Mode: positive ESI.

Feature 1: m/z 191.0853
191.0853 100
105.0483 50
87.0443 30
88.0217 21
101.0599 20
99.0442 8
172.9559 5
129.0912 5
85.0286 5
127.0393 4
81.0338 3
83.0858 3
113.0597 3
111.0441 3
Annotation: Ion C7H15N2O2S+, likely [M+H]+ of C7H14N2O2S; structure open. RT = 112 s.
Annotated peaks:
m/z 81.0338 C5H5O+
m/z 83.0858 C6H11+
m/z 85.0286 C4H5O2+
m/z 87.0443 C4H7O2+
m/z 88.0217 C3H6NS+
m/z 99.0442 C5H7O2+
m/z 101.0599 C5H9O2+
m/z 105.0483 C3H9N2S+
m/z 111.0441 C6H7O2+
m/z 113.0597 C6H9O2+
m/z 129.0912 C7H13O2+
m/z 191.0853 C7H15N2O2S+ (precursor)

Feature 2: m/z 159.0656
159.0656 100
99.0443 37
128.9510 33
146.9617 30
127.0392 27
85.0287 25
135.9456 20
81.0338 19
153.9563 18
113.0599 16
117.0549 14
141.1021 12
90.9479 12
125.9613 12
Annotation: Ion C7H11O4+, likely [M+H]+ of C7H10O4; structure open. RT = 113 s.
Annotated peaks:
m/z 81.0338 C5H5O+
m/z 85.0287 C4H5O2+
m/z 99.0443 C5H7O2+
m/z 113.0599 C6H9O2+
m/z 117.0549 C5H9O3+
m/z 127.0392 C6H7O3+
m/z 159.0656 C7H11O4+ (precursor)

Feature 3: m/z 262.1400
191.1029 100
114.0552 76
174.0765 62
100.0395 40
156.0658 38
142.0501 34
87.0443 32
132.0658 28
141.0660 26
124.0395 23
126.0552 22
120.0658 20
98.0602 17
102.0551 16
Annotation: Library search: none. Candidate ion formulas, none certain: C10H20N3O5+ (100% of fragment height). Top candidate: [M+H]+ of C10H19N3O5. If C10H20N3O5+: fragment formulas: 191.1029 C7H15N2O4+, 174.0765 C7H12NO4+, 156.0658 C7H10NO3+, 142.0501 C6H8NO3+, 141.0660 C6H9N2O2+, 132.0658 C5H10NO3+, 126.0552 C6H8NO2+, 124.0395 C6H6NO2+, 120.0658 C4H10NO3+, 114.0552 C5H8NO2+, 102.0551 C4H8NO2+, 100.0395 C4H6NO2+, 98.0602 C5H8NO+, 87.0443 C4H7O2+. RT = 113 s

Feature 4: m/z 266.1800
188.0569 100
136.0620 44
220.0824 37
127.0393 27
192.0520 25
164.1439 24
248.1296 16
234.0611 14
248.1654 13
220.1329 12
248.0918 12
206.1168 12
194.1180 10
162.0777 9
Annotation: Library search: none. Formula: undetermined. RT = 114 s

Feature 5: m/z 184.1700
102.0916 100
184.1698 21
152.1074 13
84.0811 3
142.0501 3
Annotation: Ion C11H22NO+, likely [M+H]+ of C11H21NO; structure open. RT = 115 s.
Annotated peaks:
m/z 102.0916 C5H12NO+
m/z 184.1698 C11H22NO+ (precursor)

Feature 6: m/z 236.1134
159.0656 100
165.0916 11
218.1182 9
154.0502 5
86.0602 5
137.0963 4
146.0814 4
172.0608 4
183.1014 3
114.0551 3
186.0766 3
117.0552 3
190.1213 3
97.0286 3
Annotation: Likely triacetin, CC(=O)OCC(COC(C)=O)OC(C)=O (C9H14O6, [M+NH4]+). RT = 115 s.
Structure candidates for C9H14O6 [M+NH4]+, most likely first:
triacetin, CC(=O)OCC(COC(C)=O)OC(C)=O 0.78
1,1-diacetyloxypropan-2-yl acetate, CC(=O)OC(C)C(OC(C)=O)OC(C)=O 0.04
something else 0.18
Annotated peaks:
m/z 154.0502 C7H8NO3+
m/z 159.0656 C7H11O4+

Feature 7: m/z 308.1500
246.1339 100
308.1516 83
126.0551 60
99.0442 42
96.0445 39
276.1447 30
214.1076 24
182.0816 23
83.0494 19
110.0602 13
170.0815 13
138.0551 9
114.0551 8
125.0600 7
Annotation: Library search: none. Candidate ion formulas, none certain: C16H22NO5+ (93% of fragment height). If C16H22NO5+: fragments: 214.1076 C10H16NO4+, 182.0816 C9H12NO3+, 170.0815 C8H12NO3+, 138.0551 C7H8NO2+, 126.0551 C6H8NO2+, 125.0600 C7H9O2+, 114.0551 C5H8NO2+, 110.0602 C6H8NO+, 99.0442 C5H7O2+, 96.0445 C5H6NO+, 83.0494 C5H7O+. RT = 116 s

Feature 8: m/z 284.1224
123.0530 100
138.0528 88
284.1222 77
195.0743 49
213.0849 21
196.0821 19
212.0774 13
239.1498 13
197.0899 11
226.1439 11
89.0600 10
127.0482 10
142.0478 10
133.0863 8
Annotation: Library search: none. Candidate ion formulas, none certain: C10H19N3NaO5+ (82% of fragment height). Fragments with one fitting formula: 133.0863 C6H13O3+, 89.0600 C4H9O2+. RT = 117 s

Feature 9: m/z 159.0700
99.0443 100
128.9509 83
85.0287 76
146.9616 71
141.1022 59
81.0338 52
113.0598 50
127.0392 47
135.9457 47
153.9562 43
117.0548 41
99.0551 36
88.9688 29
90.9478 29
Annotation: Likely inorganic or metal-containing ion. A better scan would help confirm this. RT = 119 s

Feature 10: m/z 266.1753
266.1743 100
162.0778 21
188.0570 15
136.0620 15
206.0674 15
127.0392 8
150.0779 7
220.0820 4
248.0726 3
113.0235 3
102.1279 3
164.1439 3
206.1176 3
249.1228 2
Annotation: Ion formula probably C15H24NO3+. A better scan would help confirm this. RT = 123 s

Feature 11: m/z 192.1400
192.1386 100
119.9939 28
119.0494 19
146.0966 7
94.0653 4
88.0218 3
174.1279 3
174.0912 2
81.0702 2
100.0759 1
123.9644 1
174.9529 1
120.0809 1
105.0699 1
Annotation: Ion formula probably C12H18NO+. RT = 124 s

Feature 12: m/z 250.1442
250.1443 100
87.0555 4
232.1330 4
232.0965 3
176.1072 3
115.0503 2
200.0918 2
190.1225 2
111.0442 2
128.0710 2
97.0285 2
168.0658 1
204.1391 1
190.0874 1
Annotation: Ion formula C14H20NO3+; adduct and structure open. RT = 124 s.
Annotated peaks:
m/z 97.0285 C5H5O2+
m/z 111.0442 C6H7O2+
m/z 128.0710 C6H10NO2+
m/z 168.0658 C8H10NO3+
m/z 176.1072 C11H14NO+
m/z 190.0874 C11H12NO2+
m/z 190.1225 C12H16NO+
m/z 204.1391 C13H18NO+
m/z 232.1330 C14H18NO2+
m/z 250.1443 C14H20NO3+ (precursor)

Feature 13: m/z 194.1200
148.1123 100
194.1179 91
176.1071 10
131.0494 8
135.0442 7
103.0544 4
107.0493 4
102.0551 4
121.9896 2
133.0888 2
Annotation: Ion C11H16NO2+, likely [M+H]+ of C11H15NO2; structure open. RT = 128 s.
Annotated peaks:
m/z 103.0544 C8H7+
m/z 107.0493 C7H7O+
m/z 131.0494 C9H7O+
m/z 135.0442 C8H7O2+
m/z 148.1123 C10H14N+
m/z 176.1071 C11H14NO+
m/z 194.1179 C11H16NO2+ (precursor)

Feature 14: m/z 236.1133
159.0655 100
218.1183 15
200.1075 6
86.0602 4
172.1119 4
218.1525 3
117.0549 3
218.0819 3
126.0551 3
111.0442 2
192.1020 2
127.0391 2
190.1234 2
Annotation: Likely triacetin, CC(=O)OCC(COC(C)=O)OC(C)=O (C9H14O6, [M+NH4]+). RT = 129 s.
Structure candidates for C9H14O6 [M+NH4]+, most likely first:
triacetin, CC(=O)OCC(COC(C)=O)OC(C)=O 0.81
1,1-diacetyloxypropan-2-yl acetate, CC(=O)OC(C)C(OC(C)=O)OC(C)=O 0.04
something else 0.15
Annotated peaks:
m/z 159.0655 C7H11O4+

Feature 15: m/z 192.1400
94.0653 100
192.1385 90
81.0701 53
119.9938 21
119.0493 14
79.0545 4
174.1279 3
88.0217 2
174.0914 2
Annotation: Ion C12H18NO+, likely [M+H]+ of C12H17NO; structure open. RT = 130 s.
Annotated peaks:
m/z 81.0701 C6H9+
m/z 94.0653 C6H8N+
m/z 119.0493 C8H7O+
m/z 192.1385 C12H18NO+ (precursor)

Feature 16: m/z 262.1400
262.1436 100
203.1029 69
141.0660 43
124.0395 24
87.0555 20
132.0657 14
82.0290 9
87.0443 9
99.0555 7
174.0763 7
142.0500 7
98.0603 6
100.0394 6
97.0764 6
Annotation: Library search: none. Formula: undetermined. Fragments with one fitting formula: 174.0763 C7H12NO4+, 142.0500 C6H8NO3+, 141.0660 C6H9N2O2+, 132.0657 C5H10NO3+, 124.0395 C6H6NO2+, 100.0394 C4H6NO2+, 99.0555 C4H7N2O+, 98.0603 C5H8NO+, 97.0764 C5H9N2+, 87.0555 C3H7N2O+, 87.0443 C4H7O2+, 82.0290 C4H4NO+. RT = 131 s

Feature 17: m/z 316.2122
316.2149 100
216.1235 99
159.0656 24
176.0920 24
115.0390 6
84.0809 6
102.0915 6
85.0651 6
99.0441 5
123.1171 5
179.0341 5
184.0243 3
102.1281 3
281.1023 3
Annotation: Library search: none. Candidate ion formulas, none certain: C16H30NO5+ (84% of fragment height). Top candidate: [M+H]+ of C16H29NO5. If C16H30NO5+: assigned ions: 216.1235 C10H18NO4+, 176.0920 C7H14NO4+, 159.0656 C7H11O4+, 123.1171 C9H15+, 115.0390 C5H7O3+, 102.0915 C5H12NO+, 99.0441 C5H7O2+, 85.0651 C5H9O+, 84.0809 C5H10N+. RT = 131 s

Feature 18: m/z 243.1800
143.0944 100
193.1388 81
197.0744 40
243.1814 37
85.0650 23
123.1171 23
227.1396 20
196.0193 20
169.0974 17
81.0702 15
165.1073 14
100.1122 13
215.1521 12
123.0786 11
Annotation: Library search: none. Formula: undetermined. Fragments with one fitting formula: 169.0974 C8H13N2O2+, 100.1122 C6H14N+, 81.0702 C6H9+. RT = 133 s

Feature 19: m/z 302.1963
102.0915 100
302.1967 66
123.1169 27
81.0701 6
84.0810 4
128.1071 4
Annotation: [M+H]+ of C15H27NO5; best candidate, uncertain: CC1(C)CC(OC(=O)CCC(=O)O)CC(C)(C)N1CCO. RT = 136 s.
Structure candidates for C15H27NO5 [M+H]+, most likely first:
CC1(C)CC(OC(=O)CCC(=O)O)CC(C)(C)N1CCO 0.51
CC1(C)CC(O)CC(C)(C)N1CCOC(=O)CCC(=O)O 0.05
CCON1C(C)(C)CC(OC(=O)CCC(=O)O)CC1(C)C 0.04
CC(O)N1C(C)(C)CC(OC(=O)CCC(=O)O)CC1(C)C 0.03
something else 0.37
Annotated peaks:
m/z 81.0701 C6H9+
m/z 84.0810 C5H10N+
m/z 102.0915 C5H12NO+
m/z 123.1169 C9H15+
m/z 302.1967 C15H28NO5+ (precursor)

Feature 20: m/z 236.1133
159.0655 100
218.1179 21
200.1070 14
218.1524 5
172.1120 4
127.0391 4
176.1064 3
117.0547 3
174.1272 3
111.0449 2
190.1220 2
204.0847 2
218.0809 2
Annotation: Likely triacetin, CC(=O)OCC(COC(C)=O)OC(C)=O (C9H14O6, [M+NH4]+). RT = 136 s.
Structure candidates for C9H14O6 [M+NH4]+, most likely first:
triacetin, CC(=O)OCC(COC(C)=O)OC(C)=O 0.81
1,1-diacetyloxypropan-2-yl acetate, CC(=O)OC(C)C(OC(C)=O)OC(C)=O 0.04
something else 0.15
Annotated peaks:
m/z 159.0655 C7H11O4+

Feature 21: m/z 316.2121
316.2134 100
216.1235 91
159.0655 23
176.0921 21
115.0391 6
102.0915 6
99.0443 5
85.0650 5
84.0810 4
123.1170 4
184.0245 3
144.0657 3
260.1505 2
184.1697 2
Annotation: [M+H]+ of C16H29NO5; best candidate, uncertain: COC(=O)CCC(=O)OCCN1C(C)(C)CC(O)CC1(C)C. RT = 137 s.
Structure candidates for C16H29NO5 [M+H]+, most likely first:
COC(=O)CCC(=O)OCCN1C(C)(C)CC(O)CC1(C)C 0.66
C=C(CC(=O)OC)OOCCN1C(C)(C)CC(O)CC1(C)C 0.06
COC(=O)CCC(=O)OCCN1C(C)(C)CCC(O)C1(C)C 0.03
something else 0.25
Annotated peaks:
m/z 84.0810 C5H10N+
m/z 85.0650 C5H9O+
m/z 99.0443 C5H7O2+
m/z 102.0915 C5H12NO+
m/z 115.0391 C5H7O3+
m/z 159.0655 C7H11O4+
m/z 176.0921 C7H14NO4+
m/z 216.1235 C10H18NO4+
m/z 316.2134 C16H30NO5+ (precursor)

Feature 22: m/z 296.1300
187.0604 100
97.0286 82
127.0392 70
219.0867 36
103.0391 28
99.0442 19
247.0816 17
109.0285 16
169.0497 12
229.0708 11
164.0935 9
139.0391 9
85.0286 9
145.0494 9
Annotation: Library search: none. Formula: undetermined. Fragments with one fitting formula: 164.0935 C7H10N5+, 139.0391 C7H7O3+, 127.0392 C6H7O3+, 109.0285 C6H5O2+, 103.0391 C4H7O3+, 99.0442 C5H7O2+, 97.0286 C5H5O2+, 85.0286 C4H5O2+. RT = 139 s

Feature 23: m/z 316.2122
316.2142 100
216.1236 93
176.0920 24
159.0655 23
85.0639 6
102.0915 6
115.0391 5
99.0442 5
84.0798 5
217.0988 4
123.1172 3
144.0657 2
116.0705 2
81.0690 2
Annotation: [M+H]+ of C16H29NO5; best candidate, uncertain: COC(=O)CCC(=O)OCCN1C(C)(C)CC(O)CC1(C)C. RT = 143 s.
Structure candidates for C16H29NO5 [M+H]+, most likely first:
COC(=O)CCC(=O)OCCN1C(C)(C)CC(O)CC1(C)C 0.66
C=C(CC(=O)OC)OOCCN1C(C)(C)CC(O)CC1(C)C 0.06
COC(=O)CCC(=O)OCCN1C(C)(C)CCC(O)C1(C)C 0.03
something else 0.25
Annotated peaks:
m/z 99.0442 C5H7O2+
m/z 102.0915 C5H12NO+
m/z 115.0391 C5H7O3+
m/z 159.0655 C7H11O4+
m/z 176.0920 C7H14NO4+
m/z 216.1236 C10H18NO4+
m/z 316.2142 C16H30NO5+ (precursor)

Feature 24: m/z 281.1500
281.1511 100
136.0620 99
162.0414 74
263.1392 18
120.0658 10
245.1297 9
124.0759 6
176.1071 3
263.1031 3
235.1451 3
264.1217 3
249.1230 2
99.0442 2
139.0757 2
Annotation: Ion formula probably C14H21N2O4+. RT = 144 s

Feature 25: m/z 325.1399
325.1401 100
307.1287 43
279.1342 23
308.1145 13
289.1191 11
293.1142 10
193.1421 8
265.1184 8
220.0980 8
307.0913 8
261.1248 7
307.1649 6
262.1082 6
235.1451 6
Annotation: Ion C15H21N2O6+, likely [M+H]+ of C15H20N2O6; structure open. RT = 145 s.
Annotated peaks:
m/z 220.0980 C12H14NO3+
m/z 235.1451 C13H19N2O2+
m/z 262.1082 C14H16NO4+
m/z 265.1184 C13H17N2O4+
m/z 279.1342 C14H19N2O4+
m/z 289.1191 C15H17N2O4+
m/z 293.1142 C14H17N2O5+
m/z 307.1287 C15H19N2O5+
m/z 308.1145 C15H18NO6+
m/z 325.1401 C15H21N2O6+ (precursor)

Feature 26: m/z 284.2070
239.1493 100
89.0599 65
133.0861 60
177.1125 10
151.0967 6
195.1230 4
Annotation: [M+NH4]+ of C12H26O6; best candidate, uncertain: 3,6,9,12,15-Pentaoxaheptadecan-1-ol, CCOCCOCCOCCOCCOCCO. RT = 147 s.
Structure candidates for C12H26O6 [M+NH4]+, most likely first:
3,6,9,12,15-Pentaoxaheptadecan-1-ol, CCOCCOCCOCCOCCOCCO 0.55
something else 0.45
Annotated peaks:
m/z 89.0599 C4H9O2+
m/z 133.0861 C6H13O3+
m/z 151.0967 C6H15O4+
m/z 195.1230 C8H19O5+
m/z 239.1493 C10H23O6+

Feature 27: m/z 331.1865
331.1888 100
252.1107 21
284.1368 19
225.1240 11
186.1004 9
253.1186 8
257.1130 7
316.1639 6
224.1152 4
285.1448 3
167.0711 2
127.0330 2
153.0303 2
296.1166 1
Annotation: Ion C15H27N2O6+, likely [M+H]+ of C15H26N2O6; structure open. Likely class: Carboxylic acids and derivatives. RT = 147 s.
Structure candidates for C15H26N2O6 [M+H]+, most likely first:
CN=C1CC(O)(CO)CC(NC(C(=O)OC)C(C)OC)=C1OC (in silico) 0.11
something else 0.89
Annotated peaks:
m/z 153.0303 C6H5N2O3+
m/z 167.0711 C9H11O3+
m/z 224.1152 C11H16N2O3+•
m/z 225.1240 C11H17N2O3+
m/z 252.1107 C12H16N2O4+•
m/z 253.1186 C12H17N2O4+
m/z 257.1130 C11H17N2O5+
m/z 284.1368 C13H20N2O5+•
m/z 285.1448 C13H21N2O5+
m/z 316.1639 C14H24N2O6+•
m/z 331.1888 C15H27N2O6+ (precursor)

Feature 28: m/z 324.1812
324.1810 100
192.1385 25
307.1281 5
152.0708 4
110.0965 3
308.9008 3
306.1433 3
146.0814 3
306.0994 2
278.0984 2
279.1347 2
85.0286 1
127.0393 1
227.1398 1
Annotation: Ion formula probably C17H26NO5+. This ion alone may not settle the call. RT = 149 s.
Annotated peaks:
m/z 85.0286 C4H5O2+
m/z 110.0965 C7H12N+
m/z 127.0393 C6H7O3+
m/z 146.0814 C6H12NO3+
m/z 152.0708 C8H10NO2+
m/z 192.1385 C12H18NO+
m/z 324.1810 C17H26NO5+ (precursor)

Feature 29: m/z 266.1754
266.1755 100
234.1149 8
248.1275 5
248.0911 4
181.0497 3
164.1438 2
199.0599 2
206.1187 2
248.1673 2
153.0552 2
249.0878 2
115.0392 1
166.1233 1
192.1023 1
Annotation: Ion C15H24NO3+, likely [M+H]+ of C15H23NO3; structure open. RT = 150 s

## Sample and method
Source given for the study: environmental samples
Instrument: Q Exactive
Setting: coral reef, Moorea
Material: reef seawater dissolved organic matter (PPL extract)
Extract: solid-phase extraction (PPL)
Study: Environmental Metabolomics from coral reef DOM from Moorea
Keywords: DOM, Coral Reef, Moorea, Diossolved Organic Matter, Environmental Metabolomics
